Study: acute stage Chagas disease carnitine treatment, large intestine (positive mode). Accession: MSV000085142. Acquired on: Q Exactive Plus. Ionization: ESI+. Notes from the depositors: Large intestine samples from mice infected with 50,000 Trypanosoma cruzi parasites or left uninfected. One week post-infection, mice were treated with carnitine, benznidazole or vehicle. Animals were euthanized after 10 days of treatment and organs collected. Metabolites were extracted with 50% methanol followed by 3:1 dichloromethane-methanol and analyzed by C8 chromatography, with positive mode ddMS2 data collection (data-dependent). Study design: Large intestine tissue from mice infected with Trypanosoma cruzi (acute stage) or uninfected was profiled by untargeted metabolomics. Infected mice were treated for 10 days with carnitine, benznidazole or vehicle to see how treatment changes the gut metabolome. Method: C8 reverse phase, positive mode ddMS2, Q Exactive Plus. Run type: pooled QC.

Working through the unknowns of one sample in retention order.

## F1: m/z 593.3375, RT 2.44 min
strong (>30%): 285.1590 [C17H21N2O2+] 343.1644 [C19H23N2O4+] 344.1711 [C14H24N4O6+•] 593.3326 [precursor]
medium (5-30%): 70.0657 [C4H8N+] 136.0756 [C8H10NO+] 164.0704 [C9H10NO2+] 211.1227 [C14H15N2+] 225.1381 [C15H17N2+] 345.1750
Tentative composition C33H45N4O6+. This scan alone may not settle the call. Confidence 0.69.
Ranked candidates for C33H44N4O6 [M+H]+: 0.10 CCC1=C(C)C(CC2=NC(=Cc3[nH]c(CC4NC(=O)C(C)C4CC)c(C)c3CCC(=O)O)C(CCC(=O)O)=C2C)NC1=O (in silico); 0.90 something else

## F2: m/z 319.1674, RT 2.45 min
strong (>30%): 148.0754 [C9H10NO+] 166.0861 [C9H12NO2+] 194.0810 [C10H12NO3+]
medium (5-30%): 70.0656 [C4H8N+] 81.0703 [C6H9+] 85.0288 [C4H5O2+] 93.0703 [C7H9+] 105.0701 [C8H9+] 273.1588 301.1536
Tentative composition C17H23N2O4+. This scan alone may not settle the call. Confidence 0.51.

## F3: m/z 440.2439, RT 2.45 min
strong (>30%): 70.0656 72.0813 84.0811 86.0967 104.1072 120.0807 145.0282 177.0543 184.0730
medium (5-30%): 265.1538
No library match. Formula: undetermined. Low-mass fragments fit 120.0807 C8H10N+, 104.1072 C5H14NO+, 86.0967 C5H12N+, 84.0811 C5H10N+, 72.0813 C4H10N+, 70.0656 C4H8N+. Possible markers: 120.0807 (phenylalanine immonium), 104.1072 (choline), 84.0811 (lysine or pipecolate immonium).
